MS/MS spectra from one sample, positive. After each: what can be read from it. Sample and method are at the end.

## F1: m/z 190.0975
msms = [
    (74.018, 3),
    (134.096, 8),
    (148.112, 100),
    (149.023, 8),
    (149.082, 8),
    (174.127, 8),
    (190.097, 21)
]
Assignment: Best ion formula, uncertain: C10H12N3O+. This scan alone may not settle the call. RT = 544 s

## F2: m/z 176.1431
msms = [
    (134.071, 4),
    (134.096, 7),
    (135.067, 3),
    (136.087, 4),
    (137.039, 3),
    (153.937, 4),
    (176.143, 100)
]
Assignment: Best ion formula, uncertain: C12H18N+. RT = 556 s

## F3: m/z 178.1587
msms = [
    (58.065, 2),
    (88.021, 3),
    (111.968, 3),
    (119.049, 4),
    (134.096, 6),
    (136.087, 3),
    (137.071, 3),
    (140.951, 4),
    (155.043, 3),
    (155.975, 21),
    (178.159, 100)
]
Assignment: The ion is C12H20N+. This scan alone may not settle the call. RT = 556 s

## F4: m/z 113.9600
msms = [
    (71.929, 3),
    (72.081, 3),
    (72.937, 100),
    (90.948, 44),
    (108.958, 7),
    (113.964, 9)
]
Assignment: Likely inorganic or metal-containing ion. RT = 548 s

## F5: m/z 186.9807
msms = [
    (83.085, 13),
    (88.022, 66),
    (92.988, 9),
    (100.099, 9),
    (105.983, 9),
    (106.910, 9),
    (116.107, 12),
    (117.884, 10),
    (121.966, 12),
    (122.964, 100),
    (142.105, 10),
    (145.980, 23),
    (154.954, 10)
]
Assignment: Precursor loses CH4O to 154.954, CH2O2 + H2O to 122.964. No confident formula. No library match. RT = 553 s

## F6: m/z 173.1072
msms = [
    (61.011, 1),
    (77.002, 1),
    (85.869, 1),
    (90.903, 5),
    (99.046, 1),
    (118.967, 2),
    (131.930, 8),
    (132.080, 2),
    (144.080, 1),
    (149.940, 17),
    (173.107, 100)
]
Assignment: Likely inorganic or metal-containing ion. RT = 554 s

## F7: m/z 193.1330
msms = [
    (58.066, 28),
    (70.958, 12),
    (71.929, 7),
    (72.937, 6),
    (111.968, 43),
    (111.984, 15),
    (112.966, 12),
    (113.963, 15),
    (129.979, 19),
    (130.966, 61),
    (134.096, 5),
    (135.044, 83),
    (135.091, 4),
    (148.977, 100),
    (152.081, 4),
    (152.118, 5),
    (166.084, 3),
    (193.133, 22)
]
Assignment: Best ion formula, uncertain: C11H17N2O+. This scan alone may not settle the call. Some main peaks are unassigned, so the spectrum may be mixed. RT = 543 s

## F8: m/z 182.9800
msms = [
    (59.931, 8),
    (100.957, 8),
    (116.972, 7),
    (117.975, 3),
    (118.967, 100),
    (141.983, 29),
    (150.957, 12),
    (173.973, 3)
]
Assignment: Likely inorganic or metal-containing ion. RT = 544 s

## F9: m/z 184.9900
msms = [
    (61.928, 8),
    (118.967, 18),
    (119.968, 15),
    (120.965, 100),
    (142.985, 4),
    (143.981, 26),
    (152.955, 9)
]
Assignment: Likely inorganic or metal-containing ion. RT = 554 s

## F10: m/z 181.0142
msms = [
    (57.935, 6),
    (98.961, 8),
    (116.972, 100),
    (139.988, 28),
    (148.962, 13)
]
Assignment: Likely inorganic or metal-containing ion. RT = 547 s

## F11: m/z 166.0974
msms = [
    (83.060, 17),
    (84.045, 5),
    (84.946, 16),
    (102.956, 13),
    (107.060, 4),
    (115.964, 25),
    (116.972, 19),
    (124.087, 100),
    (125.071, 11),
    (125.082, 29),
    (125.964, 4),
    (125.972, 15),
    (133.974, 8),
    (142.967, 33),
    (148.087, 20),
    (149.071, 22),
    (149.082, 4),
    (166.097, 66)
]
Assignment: Ion C8H12N3O+, likely [M+H]+ of C8H11N3O; structure open. RT = 559 s.
Fragment ions: 166.097: C8H12N3O+ precursor; 149.071: C8H9N2O+; 148.087: C8H10N3+; 125.071: C6H9N2O+; 124.087: C6H10N3+; 84.045: C4H6NO+; 83.060: C4H7N2+

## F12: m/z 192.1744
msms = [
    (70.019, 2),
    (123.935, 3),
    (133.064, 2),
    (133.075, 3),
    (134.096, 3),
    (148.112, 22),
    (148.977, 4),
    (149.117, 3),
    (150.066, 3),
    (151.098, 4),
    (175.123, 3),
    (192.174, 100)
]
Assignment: The ion is C13H22N+. This scan alone may not settle the call. RT = 548 s.
Fragment ions: 192.174: C13H22N+ precursor; 148.112: C10H14N+; 134.096: C9H12N+

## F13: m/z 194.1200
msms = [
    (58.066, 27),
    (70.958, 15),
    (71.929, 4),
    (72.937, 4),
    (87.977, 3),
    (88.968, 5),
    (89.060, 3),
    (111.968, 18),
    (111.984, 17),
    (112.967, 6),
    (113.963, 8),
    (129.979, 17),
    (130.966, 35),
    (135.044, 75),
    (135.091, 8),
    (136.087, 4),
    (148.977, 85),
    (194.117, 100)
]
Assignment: Ion C11H16NO2+, likely [M+H]+ of C11H15NO2; structure open. RT = 554 s

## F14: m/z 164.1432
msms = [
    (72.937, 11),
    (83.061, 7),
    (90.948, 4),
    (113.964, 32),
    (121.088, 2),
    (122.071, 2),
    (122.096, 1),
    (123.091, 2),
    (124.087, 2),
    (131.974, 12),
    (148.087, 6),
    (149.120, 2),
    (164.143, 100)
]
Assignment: Likely inorganic or metal-containing ion. This scan alone may not settle the call. RT = 549 s

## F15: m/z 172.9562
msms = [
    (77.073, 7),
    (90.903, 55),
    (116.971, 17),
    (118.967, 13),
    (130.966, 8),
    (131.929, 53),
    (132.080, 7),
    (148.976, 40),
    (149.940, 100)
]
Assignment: Likely inorganic or metal-containing ion. RT = 556 s

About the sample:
Species: Rattus norvegicus
Acquired on: Q Exactive
Method: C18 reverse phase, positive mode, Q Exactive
Setting: site MI
Extract: 50% MeOH
Material: cecum
Data set: CMI - SEED - Cecum Metabolomics
Tags: rat, cecum, SEED, CMI
Accession: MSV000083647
